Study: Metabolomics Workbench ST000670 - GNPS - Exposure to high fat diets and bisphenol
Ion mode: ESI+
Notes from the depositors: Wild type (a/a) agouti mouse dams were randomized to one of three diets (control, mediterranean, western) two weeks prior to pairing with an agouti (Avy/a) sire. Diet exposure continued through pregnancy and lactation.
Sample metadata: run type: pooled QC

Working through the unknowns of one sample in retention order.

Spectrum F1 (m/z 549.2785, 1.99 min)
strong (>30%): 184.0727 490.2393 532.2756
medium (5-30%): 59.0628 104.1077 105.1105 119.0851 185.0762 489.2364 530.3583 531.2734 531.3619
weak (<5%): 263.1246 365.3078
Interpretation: By mass alone: 119.0851 C9H11+, 104.1077 C5H14NO+.

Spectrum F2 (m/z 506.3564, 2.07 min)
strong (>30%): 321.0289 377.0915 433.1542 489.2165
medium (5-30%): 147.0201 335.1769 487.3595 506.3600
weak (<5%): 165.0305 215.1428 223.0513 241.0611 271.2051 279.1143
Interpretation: Ion formula probably C26H53NO6P+. Much of the strong signal is not assigned to this ion.

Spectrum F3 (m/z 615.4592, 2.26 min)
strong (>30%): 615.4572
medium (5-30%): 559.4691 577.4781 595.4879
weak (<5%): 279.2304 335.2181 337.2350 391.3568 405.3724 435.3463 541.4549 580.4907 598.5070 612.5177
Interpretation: Ion formula probably C36H64NaO6+.

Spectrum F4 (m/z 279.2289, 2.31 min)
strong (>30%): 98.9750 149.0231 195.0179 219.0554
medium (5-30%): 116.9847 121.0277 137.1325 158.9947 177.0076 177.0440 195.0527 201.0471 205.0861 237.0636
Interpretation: Unassigned.

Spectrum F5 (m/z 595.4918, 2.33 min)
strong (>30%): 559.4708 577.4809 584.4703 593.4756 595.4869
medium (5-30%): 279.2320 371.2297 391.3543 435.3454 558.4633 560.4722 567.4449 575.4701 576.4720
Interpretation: Ion formula probably C36H67O6+.

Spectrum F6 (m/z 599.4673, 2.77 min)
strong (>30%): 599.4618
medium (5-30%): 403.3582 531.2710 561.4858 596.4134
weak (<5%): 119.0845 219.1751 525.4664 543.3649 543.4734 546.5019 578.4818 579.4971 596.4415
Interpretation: Losses from the precursor: C2H2O3 to 525.4664.

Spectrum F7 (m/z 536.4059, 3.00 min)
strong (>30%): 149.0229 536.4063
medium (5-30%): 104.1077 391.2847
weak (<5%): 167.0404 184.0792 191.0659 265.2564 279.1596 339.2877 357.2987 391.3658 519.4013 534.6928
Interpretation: Ion formula probably C28H59NO6P+. Confidence 0.56.
Peaks:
- 536.4063 C28H59NO6P+ (precursor)
- 339.2877 C21H39O3+
- 149.0229 C8H5O3+
- 104.1077 C5H14NO+

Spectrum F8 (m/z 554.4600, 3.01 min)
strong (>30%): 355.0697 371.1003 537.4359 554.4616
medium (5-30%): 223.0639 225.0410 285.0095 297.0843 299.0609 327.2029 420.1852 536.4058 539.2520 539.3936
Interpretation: Likely siloxane background ion. Confidence 0.95.

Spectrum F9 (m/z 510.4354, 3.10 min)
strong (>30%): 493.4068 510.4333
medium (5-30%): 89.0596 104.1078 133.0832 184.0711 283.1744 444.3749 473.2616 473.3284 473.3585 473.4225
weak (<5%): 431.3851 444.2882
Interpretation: The ion is C27H60NO7+. This scan alone may not settle the call.

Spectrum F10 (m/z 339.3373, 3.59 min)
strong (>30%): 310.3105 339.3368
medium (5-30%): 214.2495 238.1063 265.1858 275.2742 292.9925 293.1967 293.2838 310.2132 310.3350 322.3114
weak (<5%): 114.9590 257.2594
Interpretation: Tentative formulas, best first: C21H43N2O+ (47% of fragment height). The first would be C21H42N2O as [M+H]+. If C21H43N2O+: main product ions: 322.3114 C21H40NO+, 310.3105 C20H40NO+, 293.2838 C20H37O+, 275.2742 C20H35+, 257.2594 C15H33N2O+.

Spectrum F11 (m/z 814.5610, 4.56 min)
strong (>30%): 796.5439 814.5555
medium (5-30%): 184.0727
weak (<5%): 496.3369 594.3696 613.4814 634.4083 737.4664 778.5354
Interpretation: Ion formula probably C44H81NO10P+.

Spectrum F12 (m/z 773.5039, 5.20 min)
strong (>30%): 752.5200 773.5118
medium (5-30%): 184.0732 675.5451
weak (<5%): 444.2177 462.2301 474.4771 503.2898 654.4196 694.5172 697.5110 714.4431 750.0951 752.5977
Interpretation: Ion formula probably C45H74O8P+.

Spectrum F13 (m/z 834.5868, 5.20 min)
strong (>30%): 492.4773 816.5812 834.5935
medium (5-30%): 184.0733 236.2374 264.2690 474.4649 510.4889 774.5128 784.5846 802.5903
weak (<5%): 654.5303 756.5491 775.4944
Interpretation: Tentatively the lipid Hex2Cer 32:1;O2 (C44H83NO13, [M+H]+). Confidence 0.57.
Peaks:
- 834.5935 C44H84NO13+ (precursor)
- 816.5812 C44H82NO12+
- 510.4889 C32H64NO3+
- 492.4773 C32H62NO2+
- 474.4649 C32H60NO+
- 264.2690 C18H34N+
- 236.2374 C16H30N+

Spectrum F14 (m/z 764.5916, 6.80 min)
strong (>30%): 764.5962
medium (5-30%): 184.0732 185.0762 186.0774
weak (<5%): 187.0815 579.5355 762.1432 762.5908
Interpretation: Ion formula probably C43H84NNaO6P+. This ion alone may not settle the call.

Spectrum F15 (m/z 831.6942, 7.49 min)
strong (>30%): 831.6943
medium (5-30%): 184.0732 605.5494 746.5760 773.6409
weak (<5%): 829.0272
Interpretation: C47H96N2O7P+; most likely C47H95N2O7P as [M+H]+. No structure assigned. Confidence 0.74.
Peaks:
- 831.6943 C47H96N2O7P+ (precursor)
- 773.6409 C45H90O7P+
- 184.0732 C5H15NO4P+
